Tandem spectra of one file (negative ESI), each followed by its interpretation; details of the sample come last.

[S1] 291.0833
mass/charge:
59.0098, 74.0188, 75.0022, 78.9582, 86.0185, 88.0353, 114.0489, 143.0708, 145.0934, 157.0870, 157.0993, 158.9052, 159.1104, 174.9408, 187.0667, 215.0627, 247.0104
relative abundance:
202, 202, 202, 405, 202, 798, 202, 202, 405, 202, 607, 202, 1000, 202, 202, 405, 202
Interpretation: [M-H]- of C10H16N2O8; best candidate, uncertain: EDTA, O=C(O)CN(CCN(CC(=O)O)CC(=O)O)CC(=O)O. Much of the strong signal is not assigned to this ion.

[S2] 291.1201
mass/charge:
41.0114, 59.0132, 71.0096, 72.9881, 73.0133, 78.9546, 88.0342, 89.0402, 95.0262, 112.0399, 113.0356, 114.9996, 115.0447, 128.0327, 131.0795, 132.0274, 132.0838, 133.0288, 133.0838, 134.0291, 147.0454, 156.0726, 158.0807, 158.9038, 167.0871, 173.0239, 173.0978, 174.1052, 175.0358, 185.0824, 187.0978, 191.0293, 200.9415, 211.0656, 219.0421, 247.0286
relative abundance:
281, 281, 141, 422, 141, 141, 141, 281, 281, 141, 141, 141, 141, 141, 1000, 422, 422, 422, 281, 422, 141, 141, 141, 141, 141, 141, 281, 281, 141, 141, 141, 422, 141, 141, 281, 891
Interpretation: By mass alone: 131.0795 C5H11N2O2-, 112.0399 C5H6NO2-, 59.0132 C2H3O2-. Formula: undetermined. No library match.

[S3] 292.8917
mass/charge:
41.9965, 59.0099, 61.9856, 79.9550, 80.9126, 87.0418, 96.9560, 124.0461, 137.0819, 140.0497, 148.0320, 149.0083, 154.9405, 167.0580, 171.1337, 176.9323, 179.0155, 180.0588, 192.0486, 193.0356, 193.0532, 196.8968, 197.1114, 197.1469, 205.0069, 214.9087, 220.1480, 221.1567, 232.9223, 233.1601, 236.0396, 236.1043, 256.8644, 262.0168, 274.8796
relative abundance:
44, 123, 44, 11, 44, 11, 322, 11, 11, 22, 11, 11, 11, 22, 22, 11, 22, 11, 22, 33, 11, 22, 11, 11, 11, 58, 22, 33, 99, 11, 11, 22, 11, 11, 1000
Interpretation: Likely inorganic or metal-containing ion.

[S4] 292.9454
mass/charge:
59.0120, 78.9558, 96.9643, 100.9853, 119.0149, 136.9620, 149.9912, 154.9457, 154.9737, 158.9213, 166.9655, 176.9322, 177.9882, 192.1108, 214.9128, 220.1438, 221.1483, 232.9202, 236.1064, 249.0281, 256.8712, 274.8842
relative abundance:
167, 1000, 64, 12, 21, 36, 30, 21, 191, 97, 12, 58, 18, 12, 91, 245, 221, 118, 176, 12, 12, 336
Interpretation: Likely inorganic or metal-containing ion.

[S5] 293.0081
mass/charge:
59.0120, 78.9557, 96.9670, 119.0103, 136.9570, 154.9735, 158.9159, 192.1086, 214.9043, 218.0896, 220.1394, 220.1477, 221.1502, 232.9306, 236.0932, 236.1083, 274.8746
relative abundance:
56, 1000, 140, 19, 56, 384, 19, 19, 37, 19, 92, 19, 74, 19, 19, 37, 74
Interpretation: By mass alone: 59.0120 C2H3O2-. Formula candidates: C12H9N2O3S2-, score 0.25. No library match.

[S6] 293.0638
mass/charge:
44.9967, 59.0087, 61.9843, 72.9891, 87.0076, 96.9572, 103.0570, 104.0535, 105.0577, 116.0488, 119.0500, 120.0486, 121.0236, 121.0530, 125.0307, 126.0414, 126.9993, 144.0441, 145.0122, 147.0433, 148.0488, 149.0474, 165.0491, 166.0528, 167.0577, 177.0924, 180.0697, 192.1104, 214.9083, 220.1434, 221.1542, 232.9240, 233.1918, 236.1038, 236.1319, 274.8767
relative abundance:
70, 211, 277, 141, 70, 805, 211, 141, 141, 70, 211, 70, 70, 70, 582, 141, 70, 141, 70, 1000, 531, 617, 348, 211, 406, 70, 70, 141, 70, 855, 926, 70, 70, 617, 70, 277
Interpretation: By mass alone: 116.0488 C8H6N-, 87.0076 C3H3O3-. Formula: undetermined. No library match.

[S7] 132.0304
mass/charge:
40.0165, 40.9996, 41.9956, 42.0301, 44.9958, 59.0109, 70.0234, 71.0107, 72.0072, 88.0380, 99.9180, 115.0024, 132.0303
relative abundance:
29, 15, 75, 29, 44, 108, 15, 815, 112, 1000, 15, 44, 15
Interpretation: Losses from the precursor: C2H4O2 to 72.0072. Formula: undetermined. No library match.

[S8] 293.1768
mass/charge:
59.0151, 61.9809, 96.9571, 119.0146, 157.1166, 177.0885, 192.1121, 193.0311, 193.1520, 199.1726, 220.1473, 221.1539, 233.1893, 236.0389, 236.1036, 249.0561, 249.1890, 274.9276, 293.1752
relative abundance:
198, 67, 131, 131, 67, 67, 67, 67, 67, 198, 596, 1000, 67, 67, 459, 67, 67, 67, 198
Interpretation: Best ion formula, uncertain: C17H25O4-. The call may need more than this one scan.

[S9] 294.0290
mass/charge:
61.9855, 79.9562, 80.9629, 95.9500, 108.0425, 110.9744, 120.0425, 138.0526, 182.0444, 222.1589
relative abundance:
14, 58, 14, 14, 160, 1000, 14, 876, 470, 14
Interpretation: Formula candidates: C9H12NO8S-, score 0.74. Top candidate: [M-H]- of C9H13NO8S. If C9H12NO8S-: assigned ions: 182.0444 C8H8NO4-, 110.9744 CH3O4S-. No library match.

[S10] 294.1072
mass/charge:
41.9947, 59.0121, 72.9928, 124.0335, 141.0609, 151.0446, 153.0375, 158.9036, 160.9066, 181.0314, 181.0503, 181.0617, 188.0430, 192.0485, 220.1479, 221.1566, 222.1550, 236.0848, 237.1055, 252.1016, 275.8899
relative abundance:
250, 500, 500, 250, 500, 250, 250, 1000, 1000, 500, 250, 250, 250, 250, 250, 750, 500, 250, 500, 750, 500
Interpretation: By mass alone: 72.9928 C2HO3-, 59.0121 C2H3O2-. Formula: undetermined. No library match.

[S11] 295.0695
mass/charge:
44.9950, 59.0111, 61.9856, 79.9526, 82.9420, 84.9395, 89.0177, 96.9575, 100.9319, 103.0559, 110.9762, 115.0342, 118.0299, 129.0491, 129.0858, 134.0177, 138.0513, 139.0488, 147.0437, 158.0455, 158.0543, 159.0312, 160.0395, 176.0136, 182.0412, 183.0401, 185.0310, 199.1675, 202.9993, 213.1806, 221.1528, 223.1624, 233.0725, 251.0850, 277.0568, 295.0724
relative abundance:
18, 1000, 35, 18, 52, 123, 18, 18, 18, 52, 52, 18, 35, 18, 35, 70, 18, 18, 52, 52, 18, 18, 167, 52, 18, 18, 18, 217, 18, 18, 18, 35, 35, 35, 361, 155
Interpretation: Losses from the precursor: H2O to 277.0568. Formula candidates: C12H15N4OS2-, score 0.11. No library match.

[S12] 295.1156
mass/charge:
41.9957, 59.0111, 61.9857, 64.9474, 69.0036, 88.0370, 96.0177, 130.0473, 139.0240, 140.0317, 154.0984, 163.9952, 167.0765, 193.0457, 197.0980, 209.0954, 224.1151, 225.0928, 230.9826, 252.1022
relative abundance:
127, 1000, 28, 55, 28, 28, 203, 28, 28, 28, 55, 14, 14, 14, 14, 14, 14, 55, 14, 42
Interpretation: Formula: undetermined. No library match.

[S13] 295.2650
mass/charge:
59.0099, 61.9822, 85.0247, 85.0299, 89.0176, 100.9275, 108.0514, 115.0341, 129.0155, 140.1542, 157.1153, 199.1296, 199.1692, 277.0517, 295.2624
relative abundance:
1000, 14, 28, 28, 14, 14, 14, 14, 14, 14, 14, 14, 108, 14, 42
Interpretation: Best ion formula, uncertain: C19H35O2-. Much of the strong signal is not assigned to this ion.

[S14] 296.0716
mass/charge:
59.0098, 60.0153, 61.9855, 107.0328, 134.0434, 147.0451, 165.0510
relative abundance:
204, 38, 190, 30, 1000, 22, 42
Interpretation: Formula candidates: C12H14N3O4S-, score 0.50. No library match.

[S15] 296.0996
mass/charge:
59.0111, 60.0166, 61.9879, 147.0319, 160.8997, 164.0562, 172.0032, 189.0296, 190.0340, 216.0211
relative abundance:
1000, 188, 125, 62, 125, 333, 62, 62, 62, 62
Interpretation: Losses from the precursor: C5H8O4 to 164.0562. Formula: undetermined. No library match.

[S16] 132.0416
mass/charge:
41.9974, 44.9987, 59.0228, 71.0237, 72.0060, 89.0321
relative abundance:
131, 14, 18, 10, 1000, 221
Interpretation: Ion C3H6N3O3-, likely [M-H]- of C3H7N3O3; structure open. Much of the strong signal is not assigned to this ion.
